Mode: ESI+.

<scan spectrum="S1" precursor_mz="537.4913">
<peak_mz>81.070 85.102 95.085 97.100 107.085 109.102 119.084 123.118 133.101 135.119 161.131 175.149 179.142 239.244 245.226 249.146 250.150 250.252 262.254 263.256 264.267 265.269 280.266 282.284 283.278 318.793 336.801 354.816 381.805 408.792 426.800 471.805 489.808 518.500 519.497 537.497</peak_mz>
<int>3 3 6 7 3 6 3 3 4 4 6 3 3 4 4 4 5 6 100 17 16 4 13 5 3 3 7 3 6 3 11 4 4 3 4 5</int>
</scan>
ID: Best ion formula, uncertain: C34H65O4+. Another ion of the same compound would help confirm this. Much of the strong signal is not assigned to this ion. RT 10.5 min.

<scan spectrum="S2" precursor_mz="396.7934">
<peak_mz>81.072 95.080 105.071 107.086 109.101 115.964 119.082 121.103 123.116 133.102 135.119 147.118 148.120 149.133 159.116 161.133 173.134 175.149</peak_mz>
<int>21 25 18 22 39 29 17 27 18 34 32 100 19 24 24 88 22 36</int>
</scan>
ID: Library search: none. No confident formula. Small ions: 161.133 C12H17+, 149.133 C11H17+, 147.118 C11H15+, 107.086 C8H11+. RT 11.8 min.

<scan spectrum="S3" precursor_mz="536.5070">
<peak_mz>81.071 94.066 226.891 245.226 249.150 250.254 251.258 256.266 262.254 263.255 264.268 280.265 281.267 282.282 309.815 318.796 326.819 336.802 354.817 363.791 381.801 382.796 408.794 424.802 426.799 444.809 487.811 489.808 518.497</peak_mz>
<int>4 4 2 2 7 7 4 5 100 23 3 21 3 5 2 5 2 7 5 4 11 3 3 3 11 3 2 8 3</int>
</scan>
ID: C34H66NO3+; most likely C34H65NO3 as [M+H]+. No structure assigned. Estimated probability 0.85. RT 10.5 min.
Annotated peaks: 250.254 C17H32N+; 256.266 C16H34NO+; 262.254 C18H32N+; 280.265 C18H34NO+; 282.282 C18H36NO+

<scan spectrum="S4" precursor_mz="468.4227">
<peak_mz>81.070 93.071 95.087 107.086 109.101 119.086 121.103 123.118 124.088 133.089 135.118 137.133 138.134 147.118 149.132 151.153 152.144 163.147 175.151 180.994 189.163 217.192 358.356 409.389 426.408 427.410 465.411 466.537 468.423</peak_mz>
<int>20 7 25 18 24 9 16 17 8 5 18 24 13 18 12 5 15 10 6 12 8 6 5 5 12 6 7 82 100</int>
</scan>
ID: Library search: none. No confident formula. Small ions: 147.118 C11H15+, 135.118 C10H15+, 123.118 C9H15+, 121.103 C9H13+, 107.086 C8H11+, 95.087 C7H11+, 93.071 C7H9+. RT 10.6 min.

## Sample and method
Species: Homo sapiens
Mass spectrometer: maXis
Preparation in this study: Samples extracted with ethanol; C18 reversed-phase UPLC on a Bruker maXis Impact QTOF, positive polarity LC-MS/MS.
Method: C18 RP-UPLC maXis Impact positive mode
Material: oral cavity swab
Clinical group: healthy late preterm infant
